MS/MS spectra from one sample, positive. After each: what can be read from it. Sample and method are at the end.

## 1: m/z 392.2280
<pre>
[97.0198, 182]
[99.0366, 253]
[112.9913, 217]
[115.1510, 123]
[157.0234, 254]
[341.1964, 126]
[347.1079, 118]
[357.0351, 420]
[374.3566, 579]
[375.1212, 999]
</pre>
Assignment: No annotation. tR 2.1 min.

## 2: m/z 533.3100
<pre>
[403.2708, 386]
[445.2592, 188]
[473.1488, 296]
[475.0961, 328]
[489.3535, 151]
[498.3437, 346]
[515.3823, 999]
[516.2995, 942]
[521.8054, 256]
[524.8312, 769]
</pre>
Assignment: Best ion formula, uncertain: C30H45O8+. Much of the strong signal is not assigned to this ion. tR 2.1 min.

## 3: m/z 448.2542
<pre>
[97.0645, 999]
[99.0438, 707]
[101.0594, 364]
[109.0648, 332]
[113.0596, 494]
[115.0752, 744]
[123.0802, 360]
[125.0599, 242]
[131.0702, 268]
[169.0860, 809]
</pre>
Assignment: Best ion formula, uncertain: C21H38NO9+. Confidence 0.59. tR 2.1 min.
Peak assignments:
97.0645 C6H9O+
99.0438 C5H7O2+
101.0594 C5H9O2+
109.0648 C7H9O+
113.0596 C6H9O2+
115.0752 C6H11O2+
123.0802 C8H11O+
125.0599 C7H9O2+
131.0702 C6H11O3+
169.0860 C9H13O3+

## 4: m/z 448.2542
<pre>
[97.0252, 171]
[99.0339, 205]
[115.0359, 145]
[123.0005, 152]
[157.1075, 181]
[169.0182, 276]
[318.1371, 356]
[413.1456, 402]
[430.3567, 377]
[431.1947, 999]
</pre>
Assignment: Small ions: 157.1075 C6H13N4O+. tR 2.1 min.

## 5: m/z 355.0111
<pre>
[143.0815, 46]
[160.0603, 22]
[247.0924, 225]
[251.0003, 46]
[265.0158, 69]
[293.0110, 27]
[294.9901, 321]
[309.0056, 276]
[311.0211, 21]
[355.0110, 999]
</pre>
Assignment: Precursor loses CH2O2 to 309.0056, C2H4O2 to 294.9901. Small ions: 143.0815 C6H11N2O2+. tR 2.1 min.

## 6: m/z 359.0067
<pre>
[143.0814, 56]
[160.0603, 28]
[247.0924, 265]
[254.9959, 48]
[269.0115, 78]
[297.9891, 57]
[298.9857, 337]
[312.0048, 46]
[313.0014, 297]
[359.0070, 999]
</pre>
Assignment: Precursor loses CH2O2 to 313.0014, C2H4O2 to 298.9857. Small ions: 143.0814 C6H11N2O2+. tR 2.1 min.

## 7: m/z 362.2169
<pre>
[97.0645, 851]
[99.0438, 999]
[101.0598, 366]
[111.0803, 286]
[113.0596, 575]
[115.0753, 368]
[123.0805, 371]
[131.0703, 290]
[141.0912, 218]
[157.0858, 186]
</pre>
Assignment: Likely formula C17H28O7 ([M+NH4]+, ion C17H32NO7+). Confidence 0.78. tR 2.2 min.
Peak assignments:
97.0645 C6H9O+
99.0438 C5H7O2+
101.0598 C5H9O2+
111.0803 C7H11O+
113.0596 C6H9O2+
115.0753 C6H11O2+
123.0805 C8H11O+
131.0703 C6H11O3+
141.0912 C8H13O2+
157.0858 C8H13O3+

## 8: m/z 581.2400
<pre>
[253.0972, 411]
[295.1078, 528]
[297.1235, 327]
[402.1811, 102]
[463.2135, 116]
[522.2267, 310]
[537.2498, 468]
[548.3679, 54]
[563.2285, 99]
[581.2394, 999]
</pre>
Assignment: Likely formula C33H32N4O6 ([M+H]+, ion C33H33N4O6+). Class: Tetrapyrroles and derivatives. Confidence 0.75. tR 2.4 min.
Peak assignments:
253.0972 C15H13N2O2+
295.1078 C17H15N2O3+
297.1235 C17H17N2O3+
402.1811 C24H24N3O3+
463.2135 C29H27N4O2+
537.2498 C32H33N4O4+
563.2285 C33H31N4O5+
581.2394 C33H33N4O6+ precursor

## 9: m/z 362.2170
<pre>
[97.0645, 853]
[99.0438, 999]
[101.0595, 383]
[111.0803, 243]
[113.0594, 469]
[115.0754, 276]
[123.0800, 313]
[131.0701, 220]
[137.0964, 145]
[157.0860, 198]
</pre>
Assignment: Likely formula C17H28O7 ([M+NH4]+, ion C17H32NO7+). Confidence 0.79. tR 2.4 min.
Peak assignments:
97.0645 C6H9O+
99.0438 C5H7O2+
101.0595 C5H9O2+
111.0803 C7H11O+
113.0594 C6H9O2+
115.0754 C6H11O2+
123.0800 C8H11O+
131.0701 C6H11O3+
137.0964 C9H13O+
157.0860 C8H13O3+

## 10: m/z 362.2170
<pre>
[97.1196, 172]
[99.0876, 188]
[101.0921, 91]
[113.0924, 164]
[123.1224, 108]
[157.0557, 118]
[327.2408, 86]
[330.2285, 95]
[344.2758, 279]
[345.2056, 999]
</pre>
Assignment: The ion is C17H32NO7+. A better scan would help confirm this. tR 2.4 min.

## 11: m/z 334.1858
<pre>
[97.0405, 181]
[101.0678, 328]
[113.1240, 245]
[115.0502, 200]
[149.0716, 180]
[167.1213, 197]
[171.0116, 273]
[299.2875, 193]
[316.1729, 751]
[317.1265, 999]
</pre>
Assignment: Small ions: 115.0502 C4H7N2O2+. tR 2.4 min.

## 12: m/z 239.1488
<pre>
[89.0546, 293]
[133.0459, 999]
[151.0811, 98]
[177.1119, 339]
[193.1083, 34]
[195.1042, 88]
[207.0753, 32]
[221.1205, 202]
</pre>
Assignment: The ion is C10H23O6+. A better scan would help confirm this. Much of the strong signal is not assigned to this ion. tR 2.5 min.

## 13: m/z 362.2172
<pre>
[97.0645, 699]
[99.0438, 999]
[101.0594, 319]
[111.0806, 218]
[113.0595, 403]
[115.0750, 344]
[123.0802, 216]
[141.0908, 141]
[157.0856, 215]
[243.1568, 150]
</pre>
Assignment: Likely formula C17H28O7 ([M+NH4]+, ion C17H32NO7+). Confidence 0.79. tR 2.5 min.
Peak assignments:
97.0645 C6H9O+
99.0438 C5H7O2+
101.0594 C5H9O2+
111.0806 C7H11O+
113.0595 C6H9O2+
115.0750 C6H11O2+
123.0802 C8H11O+
141.0908 C8H13O2+
157.0856 C8H13O3+

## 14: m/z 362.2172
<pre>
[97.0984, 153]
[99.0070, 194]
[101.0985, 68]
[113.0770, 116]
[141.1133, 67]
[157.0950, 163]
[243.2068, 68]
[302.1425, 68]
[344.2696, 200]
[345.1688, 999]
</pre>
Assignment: The ion is C17H32NO7+. A better scan would help confirm this. tR 2.5 min.

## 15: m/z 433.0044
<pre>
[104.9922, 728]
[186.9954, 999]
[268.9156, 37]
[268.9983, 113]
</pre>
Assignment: Likely salt cluster ion: C10H15O10Na6+. Confidence 0.87. tR 2.7 min.

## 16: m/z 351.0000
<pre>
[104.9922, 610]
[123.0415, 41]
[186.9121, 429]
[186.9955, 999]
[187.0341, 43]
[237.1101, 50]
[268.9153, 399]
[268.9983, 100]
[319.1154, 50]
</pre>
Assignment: Likely salt cluster ion: C8H12O8Na5+. A better scan would help confirm this. Confidence 0.86. tR 2.7 min.

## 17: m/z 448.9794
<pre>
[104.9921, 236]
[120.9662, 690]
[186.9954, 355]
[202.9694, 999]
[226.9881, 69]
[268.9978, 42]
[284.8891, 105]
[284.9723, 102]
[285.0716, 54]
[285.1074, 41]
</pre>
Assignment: Likely inorganic or metal-containing ion. Confidence 0.80. tR 2.7 min.

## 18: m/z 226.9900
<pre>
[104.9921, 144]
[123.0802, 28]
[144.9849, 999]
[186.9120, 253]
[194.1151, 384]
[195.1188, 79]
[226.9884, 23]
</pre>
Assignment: Likely inorganic or metal-containing ion. A better scan would help confirm this. Confidence 0.78. tR 2.7 min.

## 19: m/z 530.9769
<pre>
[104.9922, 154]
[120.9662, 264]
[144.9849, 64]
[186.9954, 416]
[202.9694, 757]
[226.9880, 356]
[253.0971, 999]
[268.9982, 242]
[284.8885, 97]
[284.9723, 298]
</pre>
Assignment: Likely inorganic or metal-containing ion. Confidence 0.80. tR 2.8 min.

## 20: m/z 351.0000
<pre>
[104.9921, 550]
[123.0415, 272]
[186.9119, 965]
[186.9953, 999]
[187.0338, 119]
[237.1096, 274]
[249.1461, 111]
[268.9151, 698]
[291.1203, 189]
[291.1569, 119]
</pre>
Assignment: Likely salt cluster ion: C8H12O8Na5+. A better scan would help confirm this. Confidence 0.93. tR 2.8 min.

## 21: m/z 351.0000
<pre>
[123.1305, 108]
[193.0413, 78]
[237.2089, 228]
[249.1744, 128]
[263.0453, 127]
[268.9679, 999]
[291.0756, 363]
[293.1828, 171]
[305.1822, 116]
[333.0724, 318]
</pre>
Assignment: Likely salt cluster ion: C8H12O8Na5+. A better scan would help confirm this. Confidence 0.92. tR 2.8 min.

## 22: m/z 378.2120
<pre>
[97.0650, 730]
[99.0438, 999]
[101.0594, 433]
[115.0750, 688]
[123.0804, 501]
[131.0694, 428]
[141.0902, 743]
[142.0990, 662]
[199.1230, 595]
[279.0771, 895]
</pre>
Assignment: Best ion formula, uncertain: C17H32NO8+. The call may need more than this one scan. Confidence 0.61. tR 2.9 min.
Peak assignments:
97.0650 C6H9O+
99.0438 C5H7O2+
101.0594 C5H9O2+
115.0750 C6H11O2+
123.0804 C8H11O+
131.0694 C6H11O3+
141.0902 C8H13O2+

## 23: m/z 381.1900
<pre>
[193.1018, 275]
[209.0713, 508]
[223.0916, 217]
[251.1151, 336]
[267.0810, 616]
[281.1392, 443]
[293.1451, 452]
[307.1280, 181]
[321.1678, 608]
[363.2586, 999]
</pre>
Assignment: Best ion formula, uncertain: C20H29O7+. tR 2.9 min.

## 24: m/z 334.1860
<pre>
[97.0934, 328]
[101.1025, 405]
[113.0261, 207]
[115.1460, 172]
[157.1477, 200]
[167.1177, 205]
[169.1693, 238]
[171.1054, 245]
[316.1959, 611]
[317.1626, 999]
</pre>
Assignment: The ion is C15H28NO7+. A better scan would help confirm this. tR 2.9 min.

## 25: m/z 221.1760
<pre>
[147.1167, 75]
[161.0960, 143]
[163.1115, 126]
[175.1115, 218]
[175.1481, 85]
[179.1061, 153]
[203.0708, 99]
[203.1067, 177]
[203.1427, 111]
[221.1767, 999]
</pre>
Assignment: Small ions: 163.1115 C11H15O+, 147.1167 C11H15+. tR 2.9 min.

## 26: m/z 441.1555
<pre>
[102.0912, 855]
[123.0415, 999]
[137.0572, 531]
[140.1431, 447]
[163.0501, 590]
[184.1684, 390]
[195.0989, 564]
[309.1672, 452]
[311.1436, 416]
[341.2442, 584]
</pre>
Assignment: Small ions: 140.1431 C9H18N+, 102.0912 C5H12NO+. tR 3.0 min.

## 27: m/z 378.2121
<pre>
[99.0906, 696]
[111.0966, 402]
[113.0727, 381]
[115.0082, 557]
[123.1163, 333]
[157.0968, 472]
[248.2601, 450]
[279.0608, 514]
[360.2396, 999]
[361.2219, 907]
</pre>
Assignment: Small ions: 123.1163 C9H15+. tR 3.0 min.

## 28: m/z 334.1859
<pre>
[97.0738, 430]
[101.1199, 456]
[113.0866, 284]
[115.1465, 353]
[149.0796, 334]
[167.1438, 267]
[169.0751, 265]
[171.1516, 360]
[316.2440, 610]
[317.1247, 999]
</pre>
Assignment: The ion is C15H28NO7+. A better scan would help confirm this. tR 3.1 min.

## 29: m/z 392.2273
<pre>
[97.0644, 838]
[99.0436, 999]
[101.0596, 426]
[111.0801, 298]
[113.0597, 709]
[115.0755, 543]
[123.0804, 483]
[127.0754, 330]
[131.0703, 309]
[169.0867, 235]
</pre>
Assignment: Best ion formula, uncertain: C18H34NO8+. Confidence 0.64. tR 3.1 min.
Peak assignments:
97.0644 C6H9O+
99.0436 C5H7O2+
101.0596 C5H9O2+
111.0801 C7H11O+
113.0597 C6H9O2+
115.0755 C6H11O2+
123.0804 C8H11O+
127.0754 C7H11O2+
131.0703 C6H11O3+
169.0867 C9H13O3+

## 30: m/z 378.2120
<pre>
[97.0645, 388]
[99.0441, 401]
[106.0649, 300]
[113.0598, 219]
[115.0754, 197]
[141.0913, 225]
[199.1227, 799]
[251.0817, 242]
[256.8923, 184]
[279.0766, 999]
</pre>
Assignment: Small ions: 141.0913 C8H13O2+, 115.0754 C6H11O2+, 113.0598 C6H9O2+, 106.0649 C7H8N+, 99.0441 C5H7O2+. tR 3.1 min.

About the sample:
Sample origin: Homo sapiens
MS platform: LTQ Velos ETD
Study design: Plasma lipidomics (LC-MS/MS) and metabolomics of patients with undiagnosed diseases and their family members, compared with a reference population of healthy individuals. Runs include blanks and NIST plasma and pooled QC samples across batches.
Material: blood plasma
Method: LC-MS/MS lipidomics, positive mode
Title: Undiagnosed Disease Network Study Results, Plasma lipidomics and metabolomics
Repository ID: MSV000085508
